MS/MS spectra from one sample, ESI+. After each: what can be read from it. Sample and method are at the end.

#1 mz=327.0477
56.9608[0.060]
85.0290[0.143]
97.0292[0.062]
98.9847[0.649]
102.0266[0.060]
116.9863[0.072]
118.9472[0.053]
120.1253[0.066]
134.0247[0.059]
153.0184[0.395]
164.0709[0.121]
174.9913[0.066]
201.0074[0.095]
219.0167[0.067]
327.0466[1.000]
[M+Na]+ of C15H12O7; a weak lead is Dihydrorobinetin, O=C1c2ccc(O)cc2OC(c2cc(O)c(O)c(O)c2)C1O or something close to it. CE 27.5.
Peak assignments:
  85.0290: C4H5O2+
  97.0292: C5H5O2+
  153.0184: C7H5O4+
  327.0466: C15H12NaO7+ precursor
Structure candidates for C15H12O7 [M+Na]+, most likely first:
  39% Dihydrorobinetin, O=C1c2ccc(O)cc2OC(c2cc(O)c(O)c(O)c2)C1O
  4% O=C1c2cc(O)c(O)cc2OC(c2ccc(O)c(O)c2)C1O
  3% O=C1c2cc(O)c(O)cc2OC(c2c(O)cccc2O)C1O
  54% none of these

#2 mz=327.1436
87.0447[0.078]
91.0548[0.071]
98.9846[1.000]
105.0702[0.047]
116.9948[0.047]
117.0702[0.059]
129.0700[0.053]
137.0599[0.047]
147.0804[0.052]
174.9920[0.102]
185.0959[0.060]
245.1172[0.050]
Ion formula probably C16H23O7+. Much of the strong signal is not assigned to this ion. CE 27.5.

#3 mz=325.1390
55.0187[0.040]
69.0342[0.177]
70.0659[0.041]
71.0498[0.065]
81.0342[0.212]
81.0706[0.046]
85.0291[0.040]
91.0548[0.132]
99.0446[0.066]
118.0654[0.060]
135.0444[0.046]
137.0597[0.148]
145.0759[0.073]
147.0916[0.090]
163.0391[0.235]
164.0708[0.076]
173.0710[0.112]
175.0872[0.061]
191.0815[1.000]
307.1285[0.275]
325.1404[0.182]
Likely Quinoxalinedione + 2Methyl +, Cc1cc2[nH]c(=O)c(=O)n(CC(O)C(O)C(O)CO)c2cc1C (C15H20N2O6, [M+H]+). Class: Diazanaphthalenes. CE 27.5.
Peak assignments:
  55.0187: C3H3O+
  69.0342: C4H5O+
  70.0659: C4H8N+
  71.0498: C4H7O+
  81.0342: C5H5O+
  81.0706: C6H9+
  85.0291: C4H5O2+
  91.0548: C7H7+
  99.0446: C5H7O2+
  118.0654: C8H8N+
  135.0444: C8H7O2+
  137.0597: C8H9O2+
  145.0759: C9H9N2+
  147.0916: C9H11N2+
  163.0391: C9H7O3+
  164.0708: C9H10NO2+
  173.0710: C10H9N2O+
  175.0872: C10H11N2O+
  191.0815: C10H11N2O2+
  307.1285: C15H19N2O5+
  325.1404: C15H21N2O6+ precursor
Structure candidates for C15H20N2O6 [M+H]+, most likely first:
  74% Quinoxalinedione + 2Methyl +, Cc1cc2[nH]c(=O)c(=O)n(CC(O)C(O)C(O)CO)c2cc1C
  26% none of these

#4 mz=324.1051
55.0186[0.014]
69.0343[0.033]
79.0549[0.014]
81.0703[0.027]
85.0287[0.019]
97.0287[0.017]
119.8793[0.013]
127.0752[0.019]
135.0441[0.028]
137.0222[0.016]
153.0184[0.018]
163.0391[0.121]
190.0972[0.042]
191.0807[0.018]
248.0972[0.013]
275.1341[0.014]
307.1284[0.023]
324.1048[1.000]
Fragments with one fitting formula: 127.0752 C7H11O2+, 97.0287 C5H5O2+, 85.0287 C4H5O2+, 81.0703 C6H9+. Ranked ion formulas (unconfirmed): C13H19NNaO7+ (55% of fragment height). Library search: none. CE 27.5.

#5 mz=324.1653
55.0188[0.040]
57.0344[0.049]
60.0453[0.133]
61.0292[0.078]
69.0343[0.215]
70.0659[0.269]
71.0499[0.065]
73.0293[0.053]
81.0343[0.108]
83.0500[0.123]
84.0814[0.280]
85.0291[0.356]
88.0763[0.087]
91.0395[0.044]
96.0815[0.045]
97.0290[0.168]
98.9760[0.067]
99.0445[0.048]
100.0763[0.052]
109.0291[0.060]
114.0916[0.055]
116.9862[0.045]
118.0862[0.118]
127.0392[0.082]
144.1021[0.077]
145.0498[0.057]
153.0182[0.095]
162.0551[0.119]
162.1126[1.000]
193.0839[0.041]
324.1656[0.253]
Likely formula C13H25NO8 ([M+H]+, ion C13H26NO8+). CE 27.5.
Peak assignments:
  55.0188: C3H3O+
  57.0344: C3H5O+
  60.0453: C2H6NO+
  61.0292: C2H5O2+
  69.0343: C4H5O+
  70.0659: C4H8N+
  71.0499: C4H7O+
  73.0293: C3H5O2+
  81.0343: C5H5O+
  83.0500: C5H7O+
  84.0814: C5H10N+
  85.0291: C4H5O2+
  88.0763: C4H10NO+
  91.0395: C3H7O3+
  96.0815: C6H10N+
  97.0290: C5H5O2+
  99.0445: C5H7O2+
  100.0763: C5H10NO+
  109.0291: C6H5O2+
  114.0916: C6H12NO+
  118.0862: C5H12NO2+
  127.0392: C6H7O3+
  144.1021: C7H14NO2+
  145.0498: C6H9O4+
  153.0182: C7H5O4+
  162.0551: C9H8NO2+
  162.1126: C7H16NO3+
  324.1656: C13H26NO8+ precursor

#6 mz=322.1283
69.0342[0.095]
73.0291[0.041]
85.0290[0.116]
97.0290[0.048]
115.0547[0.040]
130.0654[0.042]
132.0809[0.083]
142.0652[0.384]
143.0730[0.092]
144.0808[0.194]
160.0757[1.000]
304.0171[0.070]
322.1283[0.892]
Likely formula C16H19NO6 ([M+H]+, ion C16H20NO6+). CE 27.5.
Peak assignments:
  69.0342: C4H5O+
  73.0291: C3H5O2+
  85.0290: C4H5O2+
  97.0290: C5H5O2+
  115.0547: C9H7+
  130.0654: C9H8N+
  132.0809: C9H10N+
  142.0652: C10H8N+
  144.0808: C10H10N+
  160.0757: C10H10NO+
  322.1283: C16H20NO6+ precursor

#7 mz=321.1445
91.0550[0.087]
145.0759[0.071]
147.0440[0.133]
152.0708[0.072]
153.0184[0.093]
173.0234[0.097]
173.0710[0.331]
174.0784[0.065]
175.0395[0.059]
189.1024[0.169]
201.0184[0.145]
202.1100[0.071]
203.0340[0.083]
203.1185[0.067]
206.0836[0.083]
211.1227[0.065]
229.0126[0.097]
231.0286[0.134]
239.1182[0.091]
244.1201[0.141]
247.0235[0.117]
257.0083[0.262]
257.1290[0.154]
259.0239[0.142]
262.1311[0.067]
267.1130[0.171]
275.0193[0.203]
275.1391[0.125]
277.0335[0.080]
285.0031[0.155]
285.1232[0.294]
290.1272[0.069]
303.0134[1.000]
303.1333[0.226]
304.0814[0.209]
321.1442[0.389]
Ion formula probably C16H21N2O5+. Much of the strong signal is not assigned to this ion. CE 27.5.

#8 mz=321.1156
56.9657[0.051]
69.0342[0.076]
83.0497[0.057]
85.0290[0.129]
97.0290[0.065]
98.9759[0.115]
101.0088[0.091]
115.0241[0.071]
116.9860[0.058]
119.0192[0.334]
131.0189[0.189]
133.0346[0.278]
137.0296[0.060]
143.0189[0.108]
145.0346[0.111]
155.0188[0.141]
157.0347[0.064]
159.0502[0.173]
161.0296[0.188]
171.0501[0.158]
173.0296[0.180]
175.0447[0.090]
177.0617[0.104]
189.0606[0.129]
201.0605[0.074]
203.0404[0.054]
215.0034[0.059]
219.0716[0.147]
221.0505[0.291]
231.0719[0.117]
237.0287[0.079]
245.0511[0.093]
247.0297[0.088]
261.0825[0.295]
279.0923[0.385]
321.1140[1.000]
Fragments with one fitting formula: 97.0290 C5H5O2+, 85.0290 C4H5O2+. Formula: undetermined. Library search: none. CE 27.5.

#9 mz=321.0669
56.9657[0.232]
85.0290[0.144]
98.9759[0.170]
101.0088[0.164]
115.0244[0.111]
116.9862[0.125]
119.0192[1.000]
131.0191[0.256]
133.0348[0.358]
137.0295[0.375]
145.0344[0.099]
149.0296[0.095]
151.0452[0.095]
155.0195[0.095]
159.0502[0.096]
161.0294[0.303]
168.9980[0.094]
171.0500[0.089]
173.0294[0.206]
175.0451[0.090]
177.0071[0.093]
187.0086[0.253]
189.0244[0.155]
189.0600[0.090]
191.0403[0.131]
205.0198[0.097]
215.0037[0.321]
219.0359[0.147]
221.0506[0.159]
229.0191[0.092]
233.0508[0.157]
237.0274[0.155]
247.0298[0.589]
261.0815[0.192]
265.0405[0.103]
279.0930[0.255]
Losses from the precursor: C5H8O4 to 189.0244. Fragments with one fitting formula: 85.0290 C4H5O2+. Formula: undetermined. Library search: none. CE 27.5.

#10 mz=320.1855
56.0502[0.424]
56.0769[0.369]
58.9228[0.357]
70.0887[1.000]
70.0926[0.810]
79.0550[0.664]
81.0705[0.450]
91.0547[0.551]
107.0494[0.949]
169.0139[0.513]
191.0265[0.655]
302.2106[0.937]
Likely formula C18H25NO4 ([M+H]+, ion C18H26NO4+). Much of the strong signal is not assigned to this ion. CE 27.5.

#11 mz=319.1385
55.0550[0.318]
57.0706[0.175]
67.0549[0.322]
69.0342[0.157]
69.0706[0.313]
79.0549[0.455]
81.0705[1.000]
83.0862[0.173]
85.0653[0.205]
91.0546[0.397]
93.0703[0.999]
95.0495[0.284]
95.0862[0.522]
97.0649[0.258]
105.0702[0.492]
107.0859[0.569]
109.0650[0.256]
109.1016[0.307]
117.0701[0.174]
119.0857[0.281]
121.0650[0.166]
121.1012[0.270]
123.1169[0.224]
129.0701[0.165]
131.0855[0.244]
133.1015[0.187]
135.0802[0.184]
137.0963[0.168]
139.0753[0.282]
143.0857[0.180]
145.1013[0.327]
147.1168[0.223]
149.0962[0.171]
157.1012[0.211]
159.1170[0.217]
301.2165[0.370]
Ion formula probably C14H23O8+. CE 27.5.
Peak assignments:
  55.0550: C4H7+
  57.0706: C4H9+
  67.0549: C5H7+
  69.0342: C4H5O+
  69.0706: C5H9+
  79.0549: C6H7+
  81.0705: C6H9+
  83.0862: C6H11+
  85.0653: C5H9O+
  91.0546: C7H7+
  93.0703: C7H9+
  95.0495: C6H7O+
  95.0862: C7H11+
  97.0649: C6H9O+
  105.0702: C8H9+
  107.0859: C8H11+
  109.0650: C7H9O+
  109.1016: C8H13+
  117.0701: C9H9+
  119.0857: C9H11+
  121.0650: C8H9O+
  121.1012: C9H13+
  123.1169: C9H15+
  129.0701: C10H9+
  131.0855: C10H11+
  133.1015: C10H13+
  135.0802: C9H11O+
  137.0963: C9H13O+
  139.0753: C8H11O2+
  143.0857: C11H11+
  145.1013: C11H13+
  147.1168: C11H15+
  149.0962: C10H13O+
  157.1012: C12H13+
  159.1170: C12H15+

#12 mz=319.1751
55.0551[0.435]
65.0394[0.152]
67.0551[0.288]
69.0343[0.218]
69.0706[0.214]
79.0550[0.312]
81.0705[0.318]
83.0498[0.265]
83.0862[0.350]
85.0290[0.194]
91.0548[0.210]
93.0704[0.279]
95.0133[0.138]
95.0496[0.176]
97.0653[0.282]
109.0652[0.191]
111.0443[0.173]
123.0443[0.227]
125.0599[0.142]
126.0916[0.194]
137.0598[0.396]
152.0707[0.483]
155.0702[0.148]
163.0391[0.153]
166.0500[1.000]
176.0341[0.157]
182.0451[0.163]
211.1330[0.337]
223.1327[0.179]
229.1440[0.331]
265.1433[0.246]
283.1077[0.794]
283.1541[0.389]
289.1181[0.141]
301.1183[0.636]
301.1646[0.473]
Ion formula probably C15H27O7+. CE 27.5.
Peak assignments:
  55.0551: C4H7+
  65.0394: C5H5+
  67.0551: C5H7+
  69.0343: C4H5O+
  69.0706: C5H9+
  79.0550: C6H7+
  81.0705: C6H9+
  83.0498: C5H7O+
  83.0862: C6H11+
  85.0290: C4H5O2+
  91.0548: C7H7+
  93.0704: C7H9+
  95.0133: C5H3O2+
  95.0496: C6H7O+
  97.0653: C6H9O+
  109.0652: C7H9O+
  111.0443: C6H7O2+
  123.0443: C7H7O2+
  125.0599: C7H9O2+
  137.0598: C8H9O2+
  155.0702: C8H11O3+
  163.0391: C9H7O3+
  211.1330: C12H19O3+
  223.1327: C13H19O3+
  229.1440: C12H21O4+
  265.1433: C15H21O4+
  283.1541: C15H23O5+
  301.1646: C15H25O6+

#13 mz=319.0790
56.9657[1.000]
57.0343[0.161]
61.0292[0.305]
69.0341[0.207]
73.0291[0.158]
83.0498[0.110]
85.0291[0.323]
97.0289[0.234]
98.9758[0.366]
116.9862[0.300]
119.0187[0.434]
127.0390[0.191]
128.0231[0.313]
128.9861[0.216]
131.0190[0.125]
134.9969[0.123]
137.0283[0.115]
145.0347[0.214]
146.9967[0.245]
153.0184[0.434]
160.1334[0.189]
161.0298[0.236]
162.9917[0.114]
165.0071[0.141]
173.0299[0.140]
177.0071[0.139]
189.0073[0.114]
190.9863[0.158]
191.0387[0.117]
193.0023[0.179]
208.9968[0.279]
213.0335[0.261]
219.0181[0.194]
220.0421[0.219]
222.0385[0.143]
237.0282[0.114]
Fragments with one fitting formula: 127.0390 C6H7O3+, 97.0289 C5H5O2+. Formula: undetermined. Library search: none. CE 27.5.

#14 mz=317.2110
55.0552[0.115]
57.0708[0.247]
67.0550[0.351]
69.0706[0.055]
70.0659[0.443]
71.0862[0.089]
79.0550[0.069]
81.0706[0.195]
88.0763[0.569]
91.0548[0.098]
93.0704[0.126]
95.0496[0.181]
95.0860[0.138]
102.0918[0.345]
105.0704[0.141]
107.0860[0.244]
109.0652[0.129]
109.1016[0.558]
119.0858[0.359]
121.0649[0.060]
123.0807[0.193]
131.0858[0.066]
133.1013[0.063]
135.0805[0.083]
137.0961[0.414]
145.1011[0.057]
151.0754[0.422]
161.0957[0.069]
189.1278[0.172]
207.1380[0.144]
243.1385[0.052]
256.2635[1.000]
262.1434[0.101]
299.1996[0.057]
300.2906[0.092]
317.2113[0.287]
Fragments with one fitting formula: 151.0754 C9H11O2+, 145.1011 C11H13+, 137.0961 C9H13O+, 135.0805 C9H11O+, 133.1013 C10H13+, 131.0858 C10H11+, 123.0807 C8H11O+, 121.0649 C8H9O+, 119.0858 C9H11+, 109.1016 C8H13+, 109.0652 C7H9O+, 107.0860 C8H11+, 105.0704 C8H9+, 102.0918 C5H12NO+, 95.0860 C7H11+, 95.0496 C6H7O+, 93.0704 C7H9+, 91.0548 C7H7+. Formula: undetermined. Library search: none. CE 27.5.

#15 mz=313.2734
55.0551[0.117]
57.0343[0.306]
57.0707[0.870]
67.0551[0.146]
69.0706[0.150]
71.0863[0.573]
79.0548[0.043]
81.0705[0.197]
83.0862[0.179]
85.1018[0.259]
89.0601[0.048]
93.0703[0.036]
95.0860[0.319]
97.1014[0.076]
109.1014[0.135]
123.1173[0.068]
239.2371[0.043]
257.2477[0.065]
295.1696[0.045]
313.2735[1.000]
Probably MG 16:0, C19H38O4, as [M+H-H2O]+. CE 27.5.
Peak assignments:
  55.0551: C4H7+
  57.0343: C3H5O+
  57.0707: C4H9+
  67.0551: C5H7+
  69.0706: C5H9+
  71.0863: C5H11+
  79.0548: C6H7+
  81.0705: C6H9+
  83.0862: C6H11+
  85.1018: C6H13+
  93.0703: C7H9+
  95.0860: C7H11+
  97.1014: C7H13+
  109.1014: C8H13+
  123.1173: C9H15+
  239.2371: C16H31O+
  257.2477: C16H33O2+
  313.2735: C19H37O3+ precursor

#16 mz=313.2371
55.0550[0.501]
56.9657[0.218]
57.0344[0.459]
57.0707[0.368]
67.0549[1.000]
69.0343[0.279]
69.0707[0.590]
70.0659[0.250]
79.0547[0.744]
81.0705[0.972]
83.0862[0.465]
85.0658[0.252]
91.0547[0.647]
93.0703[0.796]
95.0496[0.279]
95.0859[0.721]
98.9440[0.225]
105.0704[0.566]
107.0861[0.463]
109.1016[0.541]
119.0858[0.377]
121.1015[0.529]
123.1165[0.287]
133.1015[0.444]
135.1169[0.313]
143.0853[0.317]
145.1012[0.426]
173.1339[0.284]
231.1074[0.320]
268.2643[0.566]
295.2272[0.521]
Losses from the precursor: H2O to 295.2272. Fragments with one fitting formula: 135.1169 C10H15+, 123.1165 C9H15+, 121.1015 C9H13+, 109.1016 C8H13+, 107.0861 C8H11+, 105.0704 C8H9+, 95.0859 C7H11+, 95.0496 C6H7O+, 93.0703 C7H9+, 91.0547 C7H7+, 81.0705 C6H9+, 79.0547 C6H7+. Formula: undetermined. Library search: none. CE 27.5.

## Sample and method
Species named by the depositors: Triadica sebifera
Instrument: Q Exactive
Data set: Reference metabolome of Triadica sebifera, several tissues, redundant spectra removed
